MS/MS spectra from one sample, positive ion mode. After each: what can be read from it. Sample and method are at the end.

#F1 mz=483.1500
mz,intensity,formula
146.052,3,
149.065,3,
153.056,4,
160.996,3,
169.037,3,
180.991,3,
181.048,100,C9H9O4+
182.035,9,
183.057,3,
199.010,3,
199.065,10,
203.077,4,
217.066,3,
223.068,3,
230.976,3,
231.064,18,C13H11O4+
232.066,4,
239.029,3,
241.073,4,C11H13O6+
249.070,8,
253.075,3,
259.067,5,C7H15O10+
267.153,5,
275.080,3,
281.110,6,
283.082,5,C13H15O7+
301.080,3,
303.086,3,
313.187,3,
325.071,3,
325.094,4,
326.085,3,
343.094,13,
344.096,4,
357.234,3,
481.255,3,
ID: Likely formula C22H26O12 ([M+H]+, ion C22H27O12+). A better scan would help confirm this. Confidence 0.85. RT 173 s.
Chance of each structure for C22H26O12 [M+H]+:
4-Hydroxy-2-methoxyphenol 1-O-(6-O-syringoyl)glucoside, COc1cc(O)ccc1OC1OC(COC(=O)c2cc(OC)c(O)c(OC)c2)C(O)C(O)C1O (0.16)
COc1cc(OC2OC(COC(=O)c3cc(OC)c(O)c(OC)c3)C(O)C(O)C2O)ccc1O (0.09)
none of these (0.75)

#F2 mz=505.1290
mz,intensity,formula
163.032,3,
168.043,4,
171.115,6,
175.052,4,
181.048,11,
186.012,4,
189.042,6,
191.047,5,
193.070,4,C7H13O6+
208.143,4,
223.100,4,
233.068,5,C9H13O7+
233.091,4,C15H14NaO+
261.083,7,C7H17O10+
261.107,7,C13H18NaO4+
267.147,8,
268.155,9,
270.086,5,
272.081,4,
279.090,6,
279.119,4,C13H20NaO5+
291.040,4,
295.113,6,C13H20NaO6+
302.068,4,
307.150,4,
310.850,5,
319.103,4,
333.047,4,C12H13O11+
348.128,5,
365.086,4,
367.044,4,C19H11O8+
422.090,4,
502.304,4,
503.249,4,
503.317,4,
505.132,100,C22H26NaO12+ (precursor)
ID: Likely formula C22H26O12 ([M+Na]+, ion C22H26NaO12+). This ion alone may not settle the call. Confidence 0.76. RT 173 s.

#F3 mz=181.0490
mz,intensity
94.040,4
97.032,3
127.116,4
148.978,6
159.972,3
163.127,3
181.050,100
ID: The ion is C9H9O4+. A better scan would help confirm this. RT 174 s.

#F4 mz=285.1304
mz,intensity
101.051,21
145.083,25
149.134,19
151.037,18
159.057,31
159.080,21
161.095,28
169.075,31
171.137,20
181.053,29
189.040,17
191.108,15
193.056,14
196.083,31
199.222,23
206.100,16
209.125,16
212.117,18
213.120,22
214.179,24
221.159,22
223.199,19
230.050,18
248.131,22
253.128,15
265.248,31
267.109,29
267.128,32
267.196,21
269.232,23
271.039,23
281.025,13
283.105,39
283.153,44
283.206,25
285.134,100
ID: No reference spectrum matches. No formula scored well. By mass alone: 149.134 C11H17+. RT 174 s.

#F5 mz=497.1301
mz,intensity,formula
171.069,2,
180.092,2,
181.048,100,C9H9O4+
182.052,9,
199.055,7,
267.150,4,
268.164,2,
325.089,9,C15H17O8+
337.067,3,
337.104,17,C20H17O5+
343.108,14,
344.102,3,
345.119,2,
375.114,2,
495.184,21,
ID: Tentatively COc1cc(C(=O)OCC2OC(Oc3cc(C(=O)O)ccc3O)C(O)C(O)C2O)cc(OC)c1O or a related isomer (C22H24O13, [M+H]+). Class: Tannins. Confidence 0.52. RT 175 s.
Chance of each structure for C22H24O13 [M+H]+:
COc1cc(C(=O)OCC2OC(Oc3ccc(O)c(C(=O)O)c3)C(O)C(O)C2O)cc(OC)c1O (0.30)
COc1cc(C(=O)OCC2OC(Oc3cc(C(=O)O)ccc3O)C(O)C(O)C2O)cc(OC)c1O (0.08)
none of these (0.62)

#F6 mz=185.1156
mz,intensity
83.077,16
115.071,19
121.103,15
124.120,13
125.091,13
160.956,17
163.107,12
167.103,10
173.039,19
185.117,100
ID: Ion formula probably C10H17O3+. A better scan would help confirm this. RT 177 s.

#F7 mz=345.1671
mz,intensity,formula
97.028,5,C5H5O2+
105.035,31,C7H5O+
121.064,4,
133.066,11,C9H9O+
135.075,4,
137.057,55,
138.066,4,
139.066,4,
151.070,7,
153.041,4,
161.063,4,
163.074,100,C10H11O2+
164.077,23,
170.097,3,
173.022,4,
179.107,4,C11H15O2+
181.049,23,C9H9O4+
187.081,4,
189.099,10,
199.031,4,
203.075,4,
203.107,12,C13H15O2+
263.082,4,
273.148,4,
295.133,21,C19H19O3+
296.132,8,
305.135,4,C17H21O5+
307.119,3,
319.101,6,
325.031,4,
325.174,7,
327.108,7,
327.156,27,C20H23O4+
328.167,6,
329.133,3,
343.172,6,
ID: Likely formula C20H24O5 ([M+H]+, ion C20H25O5+). Confidence 0.87. RT 178 s.
Chance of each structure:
Secoisolariciresinol, COc1cc(CC(CO)C(CO)Cc2ccc(O)c(OC)c2)ccc1O as [M+H-H2O]+ (0.09)
3,4-Divanillyltetrahydrofuran, COc1cc(CC2COCC2Cc2ccc(O)c(OC)c2)ccc1O as [M+H]+ (0.07)
none of these (0.84)

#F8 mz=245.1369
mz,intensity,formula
79.046,2,
80.083,1,
93.070,1,
97.098,2,
99.090,1,
101.099,1,
102.079,1,
107.064,1,
107.091,1,
108.089,1,
109.096,1,
117.055,1,
125.094,4,
126.107,1,
135.078,1,
143.106,1,C8H15O2+
144.113,1,
153.092,3,C9H13O2+
163.106,1,
171.046,1,
171.071,1,
171.105,3,
183.086,1,
189.044,1,
189.111,15,C9H17O4+
190.116,2,
191.089,1,
199.066,1,
226.097,1,
226.155,1,
227.125,16,C12H19O4+
228.133,3,
245.138,100,C12H21O5+ (precursor)
ID: Ion formula probably C12H21O5+. This ion alone may not settle the call. Confidence 0.72. RT 179 s.

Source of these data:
Source given for the study: environmental samples
MS platform: maXis
Run details: method: reverse phase C18, positive ESI, maXis II; material: soil swab near human cadaver; treatment: cadaver decomposition; setting: semi-arid steppe facility
Study: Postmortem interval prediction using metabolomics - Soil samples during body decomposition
